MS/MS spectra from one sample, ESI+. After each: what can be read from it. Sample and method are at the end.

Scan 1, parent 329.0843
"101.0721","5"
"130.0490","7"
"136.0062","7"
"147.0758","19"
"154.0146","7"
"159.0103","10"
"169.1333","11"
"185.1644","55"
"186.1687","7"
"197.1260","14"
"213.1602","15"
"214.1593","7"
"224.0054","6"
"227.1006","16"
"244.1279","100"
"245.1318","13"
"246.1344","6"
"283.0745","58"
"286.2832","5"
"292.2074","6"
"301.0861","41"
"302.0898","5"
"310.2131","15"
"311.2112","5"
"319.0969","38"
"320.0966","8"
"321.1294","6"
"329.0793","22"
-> Precursor loses CO to 301.0861, CH2O2 to 283.0745. Fragments with one fitting formula: 101.0721 C4H9N2O+. Formula: undetermined. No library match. Retention 216 s.

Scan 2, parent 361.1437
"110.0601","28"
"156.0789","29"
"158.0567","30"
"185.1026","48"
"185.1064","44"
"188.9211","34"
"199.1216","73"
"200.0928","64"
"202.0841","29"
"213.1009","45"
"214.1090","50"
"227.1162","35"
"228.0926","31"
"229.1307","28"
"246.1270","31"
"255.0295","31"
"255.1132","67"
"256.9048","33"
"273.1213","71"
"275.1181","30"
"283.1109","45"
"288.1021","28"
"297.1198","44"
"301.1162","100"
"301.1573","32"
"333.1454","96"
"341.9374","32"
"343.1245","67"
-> Tentative composition C18H21N2O6+. A better scan would help confirm this. Retention 277 s.
Peaks: 110.0601 = C6H8NO+; 156.0789 = C11H10N+; 185.1064 = C12H13N2+; 199.1216 = C13H15N2+; 200.0928 = C9H14NO4+; 202.0841 = C12H12NO2+; 213.1009 = C13H13N2O+; 227.1162 = C14H15N2O+; 255.1132 = C15H15N2O2+; 273.1213 = C15H17N2O3+; 301.1162 = C16H17N2O4+; 333.1454 = C17H21N2O5+; 343.1245 = C18H19N2O5+

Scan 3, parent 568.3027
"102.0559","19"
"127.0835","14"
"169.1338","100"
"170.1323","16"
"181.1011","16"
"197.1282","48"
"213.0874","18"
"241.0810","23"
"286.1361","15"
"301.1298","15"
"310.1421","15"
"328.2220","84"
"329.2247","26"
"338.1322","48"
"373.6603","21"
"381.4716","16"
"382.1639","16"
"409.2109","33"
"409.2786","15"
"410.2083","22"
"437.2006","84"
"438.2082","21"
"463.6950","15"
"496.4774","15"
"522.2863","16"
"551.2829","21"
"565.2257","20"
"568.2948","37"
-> Tentative composition C26H42N5O9+. A better scan would help confirm this. Retention 245 s.
Peaks: 102.0559 = C4H8NO2+; 169.1338 = C9H17N2O+; 181.1011 = C14H13+; 197.1282 = C10H17N2O2+; 213.0874 = C9H13N2O4+; 241.0810 = C10H13N2O5+; 382.1639 = C17H24N3O7+; 437.2006 = C20H29N4O7+; 522.2863 = C25H40N5O7+; 568.2948 = C26H42N5O9+ (precursor)

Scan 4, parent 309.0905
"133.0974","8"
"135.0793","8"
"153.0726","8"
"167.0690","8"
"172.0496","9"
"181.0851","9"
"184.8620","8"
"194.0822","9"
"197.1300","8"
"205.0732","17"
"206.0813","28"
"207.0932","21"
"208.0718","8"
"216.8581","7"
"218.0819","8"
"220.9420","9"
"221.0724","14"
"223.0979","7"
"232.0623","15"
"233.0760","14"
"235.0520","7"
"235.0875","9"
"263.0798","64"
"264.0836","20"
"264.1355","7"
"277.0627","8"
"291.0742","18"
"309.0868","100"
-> Tentative composition C17H13N2O4+. Retention 311 s.

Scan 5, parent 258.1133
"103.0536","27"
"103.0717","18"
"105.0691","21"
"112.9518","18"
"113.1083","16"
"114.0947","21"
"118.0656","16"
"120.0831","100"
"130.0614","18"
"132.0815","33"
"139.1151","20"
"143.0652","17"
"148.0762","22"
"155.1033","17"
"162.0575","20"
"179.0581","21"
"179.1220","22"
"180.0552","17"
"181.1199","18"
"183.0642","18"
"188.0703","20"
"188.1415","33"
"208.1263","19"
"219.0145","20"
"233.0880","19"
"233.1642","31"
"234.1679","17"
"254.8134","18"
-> Tentative composition C15H16NO3+. A better scan would help confirm this. Retention 293 s.

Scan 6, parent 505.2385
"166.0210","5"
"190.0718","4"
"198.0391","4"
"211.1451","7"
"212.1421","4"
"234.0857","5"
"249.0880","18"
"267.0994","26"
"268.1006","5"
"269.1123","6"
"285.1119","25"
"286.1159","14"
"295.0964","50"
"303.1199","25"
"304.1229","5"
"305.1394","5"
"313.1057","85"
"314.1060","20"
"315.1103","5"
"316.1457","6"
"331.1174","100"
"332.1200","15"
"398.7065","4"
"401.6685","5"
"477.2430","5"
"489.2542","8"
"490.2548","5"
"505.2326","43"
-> Candidate ion formulas, none certain: C27H38O7P+ (91% of fragment height). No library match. Retention 186 s.

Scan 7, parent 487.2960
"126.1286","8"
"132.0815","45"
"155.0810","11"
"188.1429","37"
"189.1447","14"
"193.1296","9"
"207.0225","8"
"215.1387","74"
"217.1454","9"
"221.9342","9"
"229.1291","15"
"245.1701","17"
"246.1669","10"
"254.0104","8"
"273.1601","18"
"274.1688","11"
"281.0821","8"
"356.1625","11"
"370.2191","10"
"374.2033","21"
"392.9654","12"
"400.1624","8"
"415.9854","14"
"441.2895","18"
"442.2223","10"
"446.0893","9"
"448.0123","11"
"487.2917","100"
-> Ion C26H39N4O5+, likely [M+H]+ of C26H38N4O5; structure open. A better scan would help confirm this. Retention 319 s.
Peaks: 126.1286 = C8H16N+; 132.0815 = C9H10N+; 155.0810 = C7H11N2O2+; 188.1429 = C13H18N+; 193.1296 = C6H17N4O3+; 215.1387 = C10H19N2O3+; 229.1291 = C9H17N4O3+; 246.1669 = C12H24NO4+; 273.1601 = C16H21N2O2+; 356.1625 = C19H22N3O4+; 374.2033 = C20H28N3O4+; 441.2895 = C25H37N4O3+; 487.2917 = C26H39N4O5+ (precursor)

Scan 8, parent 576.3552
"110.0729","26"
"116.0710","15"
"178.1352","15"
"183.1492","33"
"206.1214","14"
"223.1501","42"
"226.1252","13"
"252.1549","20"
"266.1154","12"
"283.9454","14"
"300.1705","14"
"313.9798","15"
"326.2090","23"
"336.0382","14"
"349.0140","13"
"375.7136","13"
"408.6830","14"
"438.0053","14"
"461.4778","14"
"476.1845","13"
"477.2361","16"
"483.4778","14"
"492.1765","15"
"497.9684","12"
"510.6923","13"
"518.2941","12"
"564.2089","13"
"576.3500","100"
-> Ion C28H46N7O6+, likely [M+H]+ of C28H45N7O6; structure open. A better scan would help confirm this. Retention 224 s.
Peaks: 116.0710 = C5H10NO2+; 183.1492 = C10H19N2O+; 518.2941 = C26H40N5O6+; 576.3500 = C28H46N7O6+ (precursor)
Possible structures for C28H45N7O6 [M+H]+ (probability): 30% CC(C)CC(NC(=O)C1CCCN1C(=O)C(CC(C)C)NC(=O)C(N)Cc1cnc[nH]1)C(=O)N1CCCC1C(=O)O; 3% CCC(C)C(NC(=O)C1CCCN1C(=O)C(NC(=O)C(N)Cc1cnc[nH]1)C(C)CC)C(=O)N1CCCC1C(=O)O (in silico); 3% CCC(C)C(NC(=O)C(N)Cc1cnc[nH]1)C(=O)N1CCCC1C(=O)NC(CC(C)C)C(=O)N1CCCC1C(=O)O (in silico); 64% none of these

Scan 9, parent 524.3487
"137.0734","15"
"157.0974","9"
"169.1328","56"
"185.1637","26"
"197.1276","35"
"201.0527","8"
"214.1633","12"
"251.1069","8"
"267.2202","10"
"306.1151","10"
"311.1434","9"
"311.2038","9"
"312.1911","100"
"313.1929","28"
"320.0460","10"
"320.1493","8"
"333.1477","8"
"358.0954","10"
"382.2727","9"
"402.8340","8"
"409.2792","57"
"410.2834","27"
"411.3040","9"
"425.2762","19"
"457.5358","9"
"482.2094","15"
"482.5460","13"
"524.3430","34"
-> Ion C26H46N5O6+, likely [M+H]+ of C26H45N5O6; structure open. A better scan would help confirm this. Retention 242 s.
Peaks: 157.0974 = C7H13N2O2+; 169.1328 = C9H17N2O+; 185.1637 = C10H21N2O+; 197.1276 = C10H17N2O2+; 214.1633 = C9H20N5O+; 251.1069 = C17H15O2+; 267.2202 = C14H27N4O+; 312.1911 = C15H26N3O4+; 320.1493 = C17H22NO5+; 409.2792 = C21H37N4O4+; 425.2762 = C21H37N4O5+; 524.3430 = C26H46N5O6+ (precursor)
Possible structures for C26H45N5O6 [M+H]+ (probability): 11% CC(C)CC(NC(=O)C(N)C(C)C)C(=O)N1CCCC1C(=O)NC(C(=O)N1CCCC1C(=O)O)C(C)C; 3% CCC(C)C(NC(=O)C(N)C(C)C)C(=O)N1CCCC1C(=O)NC(C(=O)N1CCCC1C(=O)O)C(C)C (in silico); 86% none of these

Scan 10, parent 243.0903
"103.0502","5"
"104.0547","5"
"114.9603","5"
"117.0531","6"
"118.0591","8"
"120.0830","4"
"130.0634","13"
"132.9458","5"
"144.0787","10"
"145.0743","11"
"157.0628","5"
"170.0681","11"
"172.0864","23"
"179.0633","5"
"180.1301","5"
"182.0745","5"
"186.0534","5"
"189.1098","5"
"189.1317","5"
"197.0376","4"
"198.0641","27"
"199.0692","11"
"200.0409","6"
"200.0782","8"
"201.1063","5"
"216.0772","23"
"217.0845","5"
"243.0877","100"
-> Tentatively lumichrome, Cc1cc2nc3[nH]c(=O)[nH]c(=O)c3nc2cc1C (C12H10N4O2, [M+H]+). Retention 258 s.

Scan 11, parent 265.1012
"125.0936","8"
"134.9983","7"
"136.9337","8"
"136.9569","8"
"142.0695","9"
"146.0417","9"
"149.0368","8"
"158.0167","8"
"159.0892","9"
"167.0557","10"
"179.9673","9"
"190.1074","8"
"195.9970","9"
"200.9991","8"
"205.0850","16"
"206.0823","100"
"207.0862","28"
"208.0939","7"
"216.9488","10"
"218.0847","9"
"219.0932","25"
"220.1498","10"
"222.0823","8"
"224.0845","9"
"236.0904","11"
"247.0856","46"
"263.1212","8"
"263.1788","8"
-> Tentatively Perlolyrine, OCc1ccc(-c2nccc3c2[nH]c2ccccc23)o1 (C16H12N2O2, [M+H]+). A better scan would help confirm this. Retention 251 s.
Peaks: 219.0932 = C15H11N2+; 247.0856 = C16H11N2O+
Possible structures for C16H12N2O2 [M+H]+ (probability): 66% Perlolyrine, OCc1ccc(-c2nccc3c2[nH]c2ccccc23)o1; 34% none of these

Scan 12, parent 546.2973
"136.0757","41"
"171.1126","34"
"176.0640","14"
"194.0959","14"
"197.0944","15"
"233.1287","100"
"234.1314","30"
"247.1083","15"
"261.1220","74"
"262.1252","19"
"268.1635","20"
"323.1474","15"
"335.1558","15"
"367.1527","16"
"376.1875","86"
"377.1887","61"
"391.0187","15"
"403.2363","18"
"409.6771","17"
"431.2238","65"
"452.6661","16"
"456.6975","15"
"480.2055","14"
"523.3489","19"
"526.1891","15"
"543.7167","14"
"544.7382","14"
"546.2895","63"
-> Ion C27H40N5O7+, likely [M+H]+ of C27H39N5O7; structure open. A better scan would help confirm this. Retention 205 s.
Peaks: 136.0757 = C8H10NO+; 171.1126 = C8H15N2O2+; 194.0959 = C14H12N+; 233.1287 = C13H17N2O2+; 261.1220 = C14H17N2O3+; 431.2238 = C22H31N4O5+; 546.2895 = C27H40N5O7+ (precursor)

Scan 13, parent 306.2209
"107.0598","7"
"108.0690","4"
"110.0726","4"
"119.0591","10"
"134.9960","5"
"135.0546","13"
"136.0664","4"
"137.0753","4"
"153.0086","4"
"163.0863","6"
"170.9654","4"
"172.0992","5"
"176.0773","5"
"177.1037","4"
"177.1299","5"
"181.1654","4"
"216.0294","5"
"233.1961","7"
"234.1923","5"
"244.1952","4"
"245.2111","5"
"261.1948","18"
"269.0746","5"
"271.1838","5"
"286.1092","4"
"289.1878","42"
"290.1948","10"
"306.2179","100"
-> Precursor loses H2O + NH3 to 271.1838. Candidate ion formulas, none certain: C17H28N3O2+ (59% of fragment height). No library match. Retention 290 s.

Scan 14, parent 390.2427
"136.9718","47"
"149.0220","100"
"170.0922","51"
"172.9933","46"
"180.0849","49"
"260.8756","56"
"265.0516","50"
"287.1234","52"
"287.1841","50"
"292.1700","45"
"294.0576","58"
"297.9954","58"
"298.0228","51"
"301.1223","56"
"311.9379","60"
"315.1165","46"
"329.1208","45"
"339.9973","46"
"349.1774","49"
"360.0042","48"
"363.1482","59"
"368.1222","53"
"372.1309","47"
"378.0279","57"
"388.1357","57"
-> Tentative composition C21H32N3O4+. A better scan would help confirm this. Some main peaks are unassigned, so the spectrum may be mixed. Retention 324 s.

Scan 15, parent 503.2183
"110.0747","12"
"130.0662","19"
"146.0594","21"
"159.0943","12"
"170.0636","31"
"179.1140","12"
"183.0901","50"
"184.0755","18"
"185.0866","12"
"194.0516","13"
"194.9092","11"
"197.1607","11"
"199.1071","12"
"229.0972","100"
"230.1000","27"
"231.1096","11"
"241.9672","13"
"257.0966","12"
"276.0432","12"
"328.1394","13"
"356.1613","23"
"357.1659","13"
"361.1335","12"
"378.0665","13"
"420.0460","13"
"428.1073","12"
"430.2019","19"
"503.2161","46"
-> Precursor loses C12H20O10 to 179.1140. Formula: undetermined. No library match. Retention 272 s.

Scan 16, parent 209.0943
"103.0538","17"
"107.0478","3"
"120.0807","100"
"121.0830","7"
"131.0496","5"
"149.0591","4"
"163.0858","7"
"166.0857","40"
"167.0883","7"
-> [M+H]+ of C10H12N2O3, probably N-carbamoylphenylalanine, NC(=O)NC(Cc1ccccc1)C(=O)O. Class: Carboxylic acids and derivatives. Retention 179 s.
Peaks: 103.0538 = C8H7+; 120.0807 = C8H10N+ phenylalanine immonium; 131.0496 = C9H7O+; 163.0858 = C9H11N2O+; 166.0857 = C9H12NO2+
Possible structures for C10H12N2O3 [M+H]+ (probability): 74% N-carbamoylphenylalanine, NC(=O)NC(Cc1ccccc1)C(=O)O; 26% none of these

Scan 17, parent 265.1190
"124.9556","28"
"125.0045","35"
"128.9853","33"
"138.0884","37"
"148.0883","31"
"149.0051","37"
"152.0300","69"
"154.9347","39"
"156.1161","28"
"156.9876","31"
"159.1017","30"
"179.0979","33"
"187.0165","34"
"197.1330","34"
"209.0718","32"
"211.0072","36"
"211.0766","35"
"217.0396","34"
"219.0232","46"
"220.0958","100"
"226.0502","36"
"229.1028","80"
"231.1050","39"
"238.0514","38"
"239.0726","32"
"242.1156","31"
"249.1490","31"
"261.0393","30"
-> Tentative composition C11H18N2NaO4+. Another ion of the same compound would help confirm this. Retention 176 s.

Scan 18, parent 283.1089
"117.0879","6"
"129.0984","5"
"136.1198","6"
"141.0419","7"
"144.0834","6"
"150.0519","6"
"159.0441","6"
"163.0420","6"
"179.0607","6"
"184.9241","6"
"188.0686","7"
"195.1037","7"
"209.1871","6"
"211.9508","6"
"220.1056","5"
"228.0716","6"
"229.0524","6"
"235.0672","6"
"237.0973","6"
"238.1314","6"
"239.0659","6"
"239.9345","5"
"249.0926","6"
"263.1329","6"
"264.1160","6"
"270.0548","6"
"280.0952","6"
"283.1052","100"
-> Tentative composition C16H15N2O3+. Retention 182 s.

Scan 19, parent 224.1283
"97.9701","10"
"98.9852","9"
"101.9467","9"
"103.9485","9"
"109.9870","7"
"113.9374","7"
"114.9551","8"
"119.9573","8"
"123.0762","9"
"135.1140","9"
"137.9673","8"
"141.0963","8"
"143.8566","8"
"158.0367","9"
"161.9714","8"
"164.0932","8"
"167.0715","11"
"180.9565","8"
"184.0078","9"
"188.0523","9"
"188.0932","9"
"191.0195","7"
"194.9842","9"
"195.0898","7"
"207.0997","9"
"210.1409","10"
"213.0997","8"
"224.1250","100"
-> Tentative composition C10H19NNaO3+. Another ion of the same compound would help confirm this. Retention 269 s.

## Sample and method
Organism or sample type: Streptococcus sp. C150
Instrument: maXis
This injection: material: biofilm extract
Data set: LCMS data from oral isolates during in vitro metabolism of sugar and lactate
